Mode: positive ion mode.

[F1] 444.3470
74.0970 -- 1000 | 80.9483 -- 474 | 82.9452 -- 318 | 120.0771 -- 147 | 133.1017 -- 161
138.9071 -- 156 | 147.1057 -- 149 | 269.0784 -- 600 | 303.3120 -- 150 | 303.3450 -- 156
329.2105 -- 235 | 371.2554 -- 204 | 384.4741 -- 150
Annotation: Fragments with one fitting formula: 133.1017 C10H13+, 74.0970 C4H12N+. It comes off at 10.5 min.

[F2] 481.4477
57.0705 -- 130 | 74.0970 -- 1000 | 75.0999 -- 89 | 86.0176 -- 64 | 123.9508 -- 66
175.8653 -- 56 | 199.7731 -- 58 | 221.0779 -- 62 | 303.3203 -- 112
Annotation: Formula candidates: C28H57N4O2+ (42% of fragment height). Fragments with one fitting formula: 74.0970 C4H12N+, 57.0705 C4H9+. It comes off at 10.9 min.

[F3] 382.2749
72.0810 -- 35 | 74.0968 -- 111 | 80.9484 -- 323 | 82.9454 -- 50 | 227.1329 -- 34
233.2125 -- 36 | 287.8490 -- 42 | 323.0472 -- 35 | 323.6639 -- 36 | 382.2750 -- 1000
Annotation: Fragments with one fitting formula: 74.0968 C4H12N+, 72.0810 C4H10N+. It comes off at 10.7 min.

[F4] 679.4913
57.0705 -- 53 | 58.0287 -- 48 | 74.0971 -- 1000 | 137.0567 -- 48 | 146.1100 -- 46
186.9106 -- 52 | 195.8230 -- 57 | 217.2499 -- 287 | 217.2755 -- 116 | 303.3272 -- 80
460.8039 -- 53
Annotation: Fragments with one fitting formula: 74.0971 C4H12N+, 57.0705 C4H9+. It comes off at 12.0 min.

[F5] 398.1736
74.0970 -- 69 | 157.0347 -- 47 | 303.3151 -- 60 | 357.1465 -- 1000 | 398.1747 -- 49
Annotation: Tentative composition C22H20N7O+. It comes off at 13.2 min.
Peaks:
  357.1465 C20H17N6O+ (loss of C2H3N)
  398.1747 C22H20N7O+ precursor

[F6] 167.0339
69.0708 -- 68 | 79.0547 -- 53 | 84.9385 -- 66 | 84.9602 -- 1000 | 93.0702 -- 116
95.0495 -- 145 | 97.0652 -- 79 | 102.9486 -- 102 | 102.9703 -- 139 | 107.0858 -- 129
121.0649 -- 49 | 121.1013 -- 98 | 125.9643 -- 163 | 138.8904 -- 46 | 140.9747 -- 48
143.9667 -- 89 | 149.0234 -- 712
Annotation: C8H7O4+; most likely C8H6O4 as [M+H]+. No structure assigned. Some main peaks are unassigned, so the spectrum may be mixed. It comes off at 9.8 min.

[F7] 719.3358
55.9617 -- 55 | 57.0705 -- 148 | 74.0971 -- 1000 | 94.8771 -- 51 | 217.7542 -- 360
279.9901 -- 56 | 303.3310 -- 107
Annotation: Fragments with one fitting formula: 74.0971 C4H12N+, 57.0705 C4H9+. It comes off at 11.2 min.

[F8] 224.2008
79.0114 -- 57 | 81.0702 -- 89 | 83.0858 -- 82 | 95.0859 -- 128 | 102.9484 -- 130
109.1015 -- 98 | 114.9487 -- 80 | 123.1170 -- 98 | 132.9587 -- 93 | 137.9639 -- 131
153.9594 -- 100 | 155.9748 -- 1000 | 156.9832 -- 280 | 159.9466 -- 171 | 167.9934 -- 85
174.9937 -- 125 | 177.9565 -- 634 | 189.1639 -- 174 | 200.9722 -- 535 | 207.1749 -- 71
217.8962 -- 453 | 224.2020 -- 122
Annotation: Tentative composition C14H26NO+. This spectrum alone may not be enough to confirm it. Some main peaks are unassigned, so the spectrum may be mixed. It comes off at 10.6 min.

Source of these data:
Source given for the study: environmental samples
Acquired on: Q Exactive
Depth: 50m
Material: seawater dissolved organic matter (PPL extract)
Method: LC-MS/MS positive mode, Q Exactive
Setting: shipboard incubation experiment
Data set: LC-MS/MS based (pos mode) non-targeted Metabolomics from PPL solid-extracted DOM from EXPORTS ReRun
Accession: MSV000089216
